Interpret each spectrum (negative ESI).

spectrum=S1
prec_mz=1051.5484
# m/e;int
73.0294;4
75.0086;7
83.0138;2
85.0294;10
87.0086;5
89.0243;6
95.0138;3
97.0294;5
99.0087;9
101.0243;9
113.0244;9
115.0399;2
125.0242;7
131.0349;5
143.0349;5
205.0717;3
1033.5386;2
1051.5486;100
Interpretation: C54H83O20-; most likely C54H84O20 as [M-H]-. No structure assigned. (p = 0.72). Energy setting: 27.5.
Annotated peaks: 1051.5486 = precursor; 1033.5386 = C54H81O19-; 205.0717 = C8H13O6-; 143.0349 = C6H7O4-; 131.0349 = C5H7O4-; 125.0242 = C6H5O3-; 115.0399 = C5H7O3-; 113.0244 = C5H5O3-; 101.0243 = C4H5O3-; 99.0087 = C4H3O3-; 97.0294 = C5H5O2-; 95.0138 = C5H3O2-; 89.0243 = C3H5O3-; 87.0086 = C3H3O3-; 85.0294 = C4H5O2-; 83.0138 = C4H3O2-; 75.0086 = C2H3O3-; 73.0294 = C3H5O2-

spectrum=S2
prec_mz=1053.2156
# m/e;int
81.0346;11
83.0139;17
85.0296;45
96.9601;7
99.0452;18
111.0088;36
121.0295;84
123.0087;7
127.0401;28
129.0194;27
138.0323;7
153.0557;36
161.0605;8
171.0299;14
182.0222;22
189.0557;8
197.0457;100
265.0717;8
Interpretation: Fragments with one fitting formula: 171.0299 C7H7O5-, 153.0557 C8H9O3-, 129.0194 C5H5O4-, 127.0401 C6H7O3-, 111.0088 C5H3O3-, 99.0452 C5H7O2-, 85.0296 C4H5O2-, 83.0139 C4H3O2-, 81.0346 C5H5O-. Energy setting: 27.5.

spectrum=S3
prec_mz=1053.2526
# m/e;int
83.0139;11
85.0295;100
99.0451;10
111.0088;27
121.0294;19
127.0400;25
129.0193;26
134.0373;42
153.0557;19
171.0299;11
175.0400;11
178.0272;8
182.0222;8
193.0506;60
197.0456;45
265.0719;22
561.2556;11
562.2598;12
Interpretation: Fragments with one fitting formula: 171.0299 C7H7O5-, 153.0557 C8H9O3-, 129.0193 C5H5O4-, 127.0400 C6H7O3-, 111.0088 C5H3O3-, 99.0451 C5H7O2-, 85.0295 C4H5O2-, 83.0139 C4H3O2-. Energy setting: 27.5.

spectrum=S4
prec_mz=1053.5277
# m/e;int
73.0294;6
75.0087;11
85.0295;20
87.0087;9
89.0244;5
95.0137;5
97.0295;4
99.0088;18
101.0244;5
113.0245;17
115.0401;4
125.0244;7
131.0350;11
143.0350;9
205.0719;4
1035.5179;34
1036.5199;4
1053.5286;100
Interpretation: C53H81O21-; most likely C53H82O21 as [M-H]-. No structure assigned. (p = 0.77). Energy setting: 27.5.
Annotated peaks: 1053.5286 = precursor; 1035.5179 = C53H79O20-; 205.0719 = C8H13O6-; 143.0350 = C6H7O4-; 131.0350 = C5H7O4-; 125.0244 = C6H5O3-; 115.0401 = C5H7O3-; 113.0245 = C5H5O3-; 101.0244 = C4H5O3-; 99.0088 = C4H3O3-; 97.0295 = C5H5O2-; 95.0137 = C5H3O2-; 89.0244 = C3H5O3-; 87.0087 = C3H3O3-; 85.0295 = C4H5O2-; 75.0087 = C2H3O3-; 73.0294 = C3H5O2-

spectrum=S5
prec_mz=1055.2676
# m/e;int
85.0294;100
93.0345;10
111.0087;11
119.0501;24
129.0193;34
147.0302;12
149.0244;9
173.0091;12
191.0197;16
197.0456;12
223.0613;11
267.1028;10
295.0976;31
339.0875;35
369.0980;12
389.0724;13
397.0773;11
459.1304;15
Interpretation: Fragments with one fitting formula: 173.0091 C6H5O6-, 129.0193 C5H5O4-, 111.0087 C5H3O3-, 93.0345 C6H5O-, 85.0294 C4H5O2-. Energy setting: 27.5.

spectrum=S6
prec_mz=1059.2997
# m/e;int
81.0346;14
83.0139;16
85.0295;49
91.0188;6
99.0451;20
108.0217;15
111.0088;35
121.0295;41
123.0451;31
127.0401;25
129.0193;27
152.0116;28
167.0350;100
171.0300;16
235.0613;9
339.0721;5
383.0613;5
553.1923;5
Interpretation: Fragments with one fitting formula: 171.0300 C7H7O5-, 129.0193 C5H5O4-, 127.0401 C6H7O3-, 123.0451 C7H7O2-, 111.0088 C5H3O3-, 99.0451 C5H7O2-, 85.0295 C4H5O2-, 83.0139 C4H3O2-, 81.0346 C5H5O-. Energy setting: 27.5.

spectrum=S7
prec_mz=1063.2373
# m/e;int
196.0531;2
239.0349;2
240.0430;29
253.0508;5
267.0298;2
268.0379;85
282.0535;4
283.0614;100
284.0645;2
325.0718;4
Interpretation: Best ion formula, uncertain: C50H47O26-. (p = 0.51). Energy setting: 27.5.
Annotated peaks: 325.0718 = C18H13O6-; 283.0614 = C16H11O5-; 268.0379 = C15H8O5-•; 253.0508 = C15H9O4-; 240.0430 = C14H8O4-•

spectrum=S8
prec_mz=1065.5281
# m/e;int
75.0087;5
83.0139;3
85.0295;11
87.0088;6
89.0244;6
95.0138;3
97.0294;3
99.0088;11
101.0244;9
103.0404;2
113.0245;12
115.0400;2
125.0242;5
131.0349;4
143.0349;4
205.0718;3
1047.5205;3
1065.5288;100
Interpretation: Fragments with one fitting formula: 143.0349 C6H7O4-, 131.0349 C5H7O4-, 125.0242 C6H5O3-, 115.0400 C5H7O3-, 113.0245 C5H5O3-, 103.0404 C4H7O3-, 101.0244 C4H5O3-, 99.0088 C4H3O3-, 97.0294 C5H5O2-, 95.0138 C5H3O2-, 89.0244 C3H5O3-, 87.0088 C3H3O3-, 85.0295 C4H5O2-, 83.0139 C4H3O2-, 75.0087 C2H3O3-. Energy setting: 27.5.

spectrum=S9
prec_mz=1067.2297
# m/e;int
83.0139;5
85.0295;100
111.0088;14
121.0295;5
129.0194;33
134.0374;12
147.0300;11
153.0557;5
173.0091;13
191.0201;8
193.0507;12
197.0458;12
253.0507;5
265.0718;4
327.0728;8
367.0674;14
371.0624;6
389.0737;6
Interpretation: Fragments with one fitting formula: 173.0091 C6H5O6-, 153.0557 C8H9O3-, 147.0300 C5H7O5-, 129.0194 C5H5O4-, 111.0088 C5H3O3-, 85.0295 C4H5O2-, 83.0139 C4H3O2-. Energy setting: 27.5.

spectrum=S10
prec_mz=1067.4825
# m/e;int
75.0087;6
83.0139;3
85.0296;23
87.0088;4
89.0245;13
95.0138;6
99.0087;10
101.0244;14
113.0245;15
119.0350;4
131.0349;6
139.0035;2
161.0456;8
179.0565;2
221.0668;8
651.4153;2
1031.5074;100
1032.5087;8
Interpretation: [M+Cl]- of C50H80O22; a weak lead is CC1CCC2(OC1)OC1CC3C4CC=C5CC(OC6OC(CO)C(OC7OC(CO)C(O)C(OC8OCC(O)C(O)C8O)C7O)C(O)C6OC6OC(CO)C(O)C(O)C6O)CCC5(C)C4CCC3(C)C1C2C or something close to it. Likely class: Steroids and steroid derivatives. (p = 0.52). Energy setting: 27.5.
Annotated peaks: 1031.5074 = C50H79O22-; 221.0668 = C8H13O7-; 161.0456 = C6H9O5-; 131.0349 = C5H7O4-; 113.0245 = C5H5O3-; 101.0244 = C4H5O3-; 99.0087 = C4H3O3-; 95.0138 = C5H3O2-; 89.0245 = C3H5O3-; 87.0088 = C3H3O3-; 85.0296 = C4H5O2-; 75.0087 = C2H3O3-
Candidates for C50H80O22 [M+Cl]-, with the chance of each: 11% CC1CCC2(OC1)OC1CC3C4CC=C5CC(OC6OC(CO)C(OC7OC(CO)C(O)C(OC8OCC(O)C(O)C8O)C7OC7OC(CO)C(O)C(O)C7O)C(O)C6O)CCC5(C)C4CCC3(C)C1C2C; 5% CC1CCC2(OC1)OC1CC3C4CC=C5CC(OC6OC(CO)C(OC7OC(CO)C(O)C(OC8OCC(O)C(O)C8O)C7O)C(O)C6OC6OC(CO)C(O)C(O)C6O)CCC5(C)C4CCC3(C)C1C2C; 84% not listed

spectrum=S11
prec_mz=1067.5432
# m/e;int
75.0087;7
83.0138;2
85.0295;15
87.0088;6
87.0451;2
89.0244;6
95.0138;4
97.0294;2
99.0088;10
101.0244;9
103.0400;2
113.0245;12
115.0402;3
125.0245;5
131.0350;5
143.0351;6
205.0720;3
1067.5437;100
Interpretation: Likely Soyasaponin bg, CC1=C(O)C(=O)CC(OC2CC(C)(C)CC3C4=CCC5C6(C)CCC(OC7OC(C(=O)O)C(O)C(O)C7OC7OC(CO)C(O)C(O)C7OC7OC(C)C(O)C(O)C7O)C(C)(CO)C6CCC5(C)C4(C)CCC23C)O1 or a close isomer (C54H84O21, [M-H]-). Likely class: Prenol lipids. (p = 0.78). Energy setting: 27.5.
Annotated peaks: 1067.5437 = precursor; 205.0720 = C8H13O6-; 143.0351 = C6H7O4-; 131.0350 = C5H7O4-; 125.0245 = C6H5O3-; 115.0402 = C5H7O3-; 113.0245 = C5H5O3-; 103.0400 = C4H7O3-; 101.0244 = C4H5O3-; 99.0088 = C4H3O3-; 97.0294 = C5H5O2-; 95.0138 = C5H3O2-; 89.0244 = C3H5O3-; 87.0451 = C4H7O2-; 87.0088 = C3H3O3-; 85.0295 = C4H5O2-; 83.0138 = C4H3O2-; 75.0087 = C2H3O3-
Candidates for C54H84O21 [M-H]-, with the chance of each: 43% Soyasaponin bg, CC1=C(O)C(=O)CC(OC2CC(C)(C)CC3C4=CCC5C6(C)CCC(OC7OC(C(=O)O)C(O)C(O)C7OC7OC(CO)C(O)C(O)C7OC7OC(C)C(O)C(O)C7O)C(C)(CO)C6CCC5(C)C4(C)CCC23C)O1; 3% CC1=C(O)C(=O)CC(OC2CC(C)(C)CC3C4=CCC5C6(C)CCC(OC7OC(CO)C(O)C(O)C7OC7OC(CO)C(O)C(O)C7OC7OC(C)C(O)C(O)C7O)C(C)(C)C6CCC5(C)C4(C)CCC23C(=O)O)O1; 54% not listed

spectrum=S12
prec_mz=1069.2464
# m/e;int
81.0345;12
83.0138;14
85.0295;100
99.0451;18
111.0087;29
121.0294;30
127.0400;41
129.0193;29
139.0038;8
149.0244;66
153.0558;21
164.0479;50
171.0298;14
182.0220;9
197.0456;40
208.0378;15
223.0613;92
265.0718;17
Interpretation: Fragments with one fitting formula: 171.0298 C7H7O5-, 153.0558 C8H9O3-, 129.0193 C5H5O4-, 127.0400 C6H7O3-, 111.0087 C5H3O3-, 99.0451 C5H7O2-, 85.0295 C4H5O2-, 83.0138 C4H3O2-, 81.0345 C5H5O-. Energy setting: 27.5.

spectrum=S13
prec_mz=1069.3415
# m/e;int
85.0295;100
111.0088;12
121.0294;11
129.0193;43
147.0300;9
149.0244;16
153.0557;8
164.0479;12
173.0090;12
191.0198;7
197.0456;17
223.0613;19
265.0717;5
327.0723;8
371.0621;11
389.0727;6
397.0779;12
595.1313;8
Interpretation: Fragments with one fitting formula: 173.0090 C6H5O6-, 153.0557 C8H9O3-, 129.0193 C5H5O4-, 111.0088 C5H3O3-, 85.0295 C4H5O2-. Energy setting: 27.5.

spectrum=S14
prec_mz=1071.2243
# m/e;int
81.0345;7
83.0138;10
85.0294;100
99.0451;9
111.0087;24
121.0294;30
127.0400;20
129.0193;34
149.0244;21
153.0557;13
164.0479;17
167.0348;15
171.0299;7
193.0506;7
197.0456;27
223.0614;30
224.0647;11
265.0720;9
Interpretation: Best ion formula, uncertain: C48H47O28-. (p = 0.80). Energy setting: 27.5.
Annotated peaks: 265.0720 = C13H13O6-; 223.0614 = C11H11O5-; 197.0456 = C9H9O5-; 193.0506 = C10H9O4-; 171.0299 = C7H7O5-; 167.0348 = C8H7O4-; 164.0479 = C9H8O3-•; 153.0557 = C8H9O3-; 149.0244 = C8H5O3-; 129.0193 = C5H5O4-; 127.0400 = C6H7O3-; 121.0294 = C7H5O2-; 111.0087 = C5H3O3-; 99.0451 = C5H7O2-; 85.0294 = C4H5O2-; 83.0138 = C4H3O2-; 81.0345 = C5H5O-

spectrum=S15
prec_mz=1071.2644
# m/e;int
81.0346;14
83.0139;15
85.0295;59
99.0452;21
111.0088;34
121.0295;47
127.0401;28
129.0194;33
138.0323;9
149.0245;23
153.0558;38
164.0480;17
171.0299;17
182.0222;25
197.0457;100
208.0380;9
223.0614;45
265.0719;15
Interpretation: Fragments with one fitting formula: 171.0299 C7H7O5-, 153.0558 C8H9O3-, 129.0194 C5H5O4-, 127.0401 C6H7O3-, 111.0088 C5H3O3-, 99.0452 C5H7O2-, 85.0295 C4H5O2-, 83.0139 C4H3O2-, 81.0346 C5H5O-. Energy setting: 27.5.

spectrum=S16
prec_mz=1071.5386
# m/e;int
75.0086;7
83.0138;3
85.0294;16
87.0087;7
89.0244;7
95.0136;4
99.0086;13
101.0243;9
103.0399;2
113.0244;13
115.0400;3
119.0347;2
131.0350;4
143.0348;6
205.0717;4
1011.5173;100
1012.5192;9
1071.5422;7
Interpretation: Best ion formula, uncertain: C53H83O22-. Likely class: Prenol lipids. (p = 0.87). Energy setting: 27.5.
Annotated peaks: 1071.5422 = precursor; 1011.5173 = C51H79O20-; 205.0717 = C8H13O6-; 143.0348 = C6H7O4-; 131.0350 = C5H7O4-; 113.0244 = C5H5O3-; 101.0243 = C4H5O3-; 99.0086 = C4H3O3-; 89.0244 = C3H5O3-; 87.0087 = C3H3O3-; 85.0294 = C4H5O2-; 75.0086 = C2H3O3-

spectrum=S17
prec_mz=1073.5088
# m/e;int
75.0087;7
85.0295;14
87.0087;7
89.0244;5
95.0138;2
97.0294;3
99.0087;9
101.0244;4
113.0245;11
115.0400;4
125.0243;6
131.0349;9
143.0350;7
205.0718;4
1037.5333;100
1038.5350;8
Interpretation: Losses from the precursor: HCl to 1037.5333. Fragments with one fitting formula: 143.0350 C6H7O4-, 131.0349 C5H7O4-, 125.0243 C6H5O3-, 113.0245 C5H5O3-, 99.0087 C4H3O3-, 87.0087 C3H3O3-, 85.0295 C4H5O2-, 75.0087 C2H3O3-. Energy setting: 27.5.

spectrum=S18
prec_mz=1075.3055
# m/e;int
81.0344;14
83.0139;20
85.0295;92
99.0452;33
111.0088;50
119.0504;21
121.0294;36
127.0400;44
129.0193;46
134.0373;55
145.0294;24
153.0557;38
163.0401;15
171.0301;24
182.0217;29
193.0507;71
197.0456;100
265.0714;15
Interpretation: Fragments with one fitting formula: 171.0301 C7H7O5-, 153.0557 C8H9O3-, 129.0193 C5H5O4-, 127.0400 C6H7O3-, 111.0088 C5H3O3-, 99.0452 C5H7O2-, 85.0295 C4H5O2-, 83.0139 C4H3O2-, 81.0344 C5H5O-. Energy setting: 27.5.

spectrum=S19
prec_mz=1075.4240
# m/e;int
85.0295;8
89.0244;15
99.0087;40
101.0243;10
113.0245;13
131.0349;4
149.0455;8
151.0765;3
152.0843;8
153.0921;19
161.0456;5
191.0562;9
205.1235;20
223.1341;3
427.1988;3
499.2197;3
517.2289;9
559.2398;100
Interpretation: Best ion formula, uncertain: C49H71O26-. (p = 0.57). Energy setting: 27.5.
Annotated peaks: 517.2289 = C24H37O12-; 205.1235 = C13H17O2-; 191.0562 = C7H11O6-; 161.0456 = C6H9O5-; 153.0921 = C9H13O2-; 149.0455 = C5H9O5-; 131.0349 = C5H7O4-; 113.0245 = C5H5O3-; 101.0243 = C4H5O3-; 99.0087 = C4H3O3-; 89.0244 = C3H5O3-; 85.0295 = C4H5O2-

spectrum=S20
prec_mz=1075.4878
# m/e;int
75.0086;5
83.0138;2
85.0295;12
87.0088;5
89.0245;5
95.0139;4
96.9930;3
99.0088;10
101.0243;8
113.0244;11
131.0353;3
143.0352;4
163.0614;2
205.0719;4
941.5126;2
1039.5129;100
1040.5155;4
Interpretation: Losses from the precursor: HCl to 1039.5129. Fragments with one fitting formula: 113.0244 C5H5O3-, 101.0243 C4H5O3-, 99.0088 C4H3O3-, 89.0245 C3H5O3-, 85.0295 C4H5O2-. Energy setting: 27.5.

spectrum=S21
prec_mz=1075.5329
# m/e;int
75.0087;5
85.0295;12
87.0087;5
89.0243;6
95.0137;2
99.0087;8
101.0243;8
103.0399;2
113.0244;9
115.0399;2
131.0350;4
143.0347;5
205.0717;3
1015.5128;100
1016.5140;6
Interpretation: Best ion formula, uncertain: C52H83O23-. (p = 0.87). Energy setting: 27.5.
Annotated peaks: 1015.5128 = C50H79O21-; 143.0347 = C6H7O4-; 113.0244 = C5H5O3-; 101.0243 = C4H5O3-; 99.0087 = C4H3O3-; 89.0243 = C3H5O3-; 87.0087 = C3H3O3-; 85.0295 = C4H5O2-; 75.0087 = C2H3O3-

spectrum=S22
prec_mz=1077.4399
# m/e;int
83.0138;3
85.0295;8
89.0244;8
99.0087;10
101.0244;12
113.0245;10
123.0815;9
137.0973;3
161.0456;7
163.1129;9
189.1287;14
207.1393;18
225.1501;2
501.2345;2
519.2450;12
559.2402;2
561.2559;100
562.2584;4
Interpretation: Fragments with one fitting formula: 163.1129 C11H15O-, 161.0456 C6H9O5-, 123.0815 C8H11O-, 113.0245 C5H5O3-, 101.0244 C4H5O3-, 99.0087 C4H3O3-, 89.0244 C3H5O3-, 85.0295 C4H5O2-. Energy setting: 27.5.

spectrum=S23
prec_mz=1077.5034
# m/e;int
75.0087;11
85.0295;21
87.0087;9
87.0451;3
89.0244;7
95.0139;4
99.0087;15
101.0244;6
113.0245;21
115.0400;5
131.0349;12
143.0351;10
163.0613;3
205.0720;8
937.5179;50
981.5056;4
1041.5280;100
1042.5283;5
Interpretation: Best ion formula, uncertain: C52H82ClO21-. (p = 0.57). Energy setting: 27.5.
Annotated peaks: 1041.5280 = C52H81O21-; 981.5056 = C50H77O19-; 937.5179 = C49H77O17-; 205.0720 = C8H13O6-; 143.0351 = C6H7O4-; 131.0349 = C5H7O4-; 115.0400 = C5H7O3-; 113.0245 = C5H5O3-; 101.0244 = C4H5O3-; 99.0087 = C4H3O3-; 89.0244 = C3H5O3-; 87.0087 = C3H3O3-; 85.0295 = C4H5O2-; 75.0087 = C2H3O3-

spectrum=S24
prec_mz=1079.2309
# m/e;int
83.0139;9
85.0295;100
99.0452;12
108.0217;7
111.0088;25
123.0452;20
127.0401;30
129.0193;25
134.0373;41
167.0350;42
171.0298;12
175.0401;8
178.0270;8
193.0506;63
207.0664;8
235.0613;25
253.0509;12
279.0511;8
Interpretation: Fragments with one fitting formula: 171.0298 C7H7O5-, 129.0193 C5H5O4-, 127.0401 C6H7O3-, 123.0452 C7H7O2-, 111.0088 C5H3O3-, 99.0452 C5H7O2-, 85.0295 C4H5O2-, 83.0139 C4H3O2-. Energy setting: 27.5.

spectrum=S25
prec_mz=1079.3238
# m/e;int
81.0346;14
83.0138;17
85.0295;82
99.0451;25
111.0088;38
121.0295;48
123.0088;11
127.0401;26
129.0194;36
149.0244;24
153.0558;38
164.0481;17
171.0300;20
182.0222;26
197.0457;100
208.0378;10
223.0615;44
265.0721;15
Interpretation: Fragments with one fitting formula: 171.0300 C7H7O5-, 153.0558 C8H9O3-, 129.0194 C5H5O4-, 127.0401 C6H7O3-, 111.0088 C5H3O3-, 99.0451 C5H7O2-, 85.0295 C4H5O2-, 83.0138 C4H3O2-, 81.0346 C5H5O-. Energy setting: 27.5.

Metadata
Species named by the depositors: Glycine max
Acquired on: Q Exactive
Title: Reference metabolome of Glycine max, several tissues, redundant spectra removed
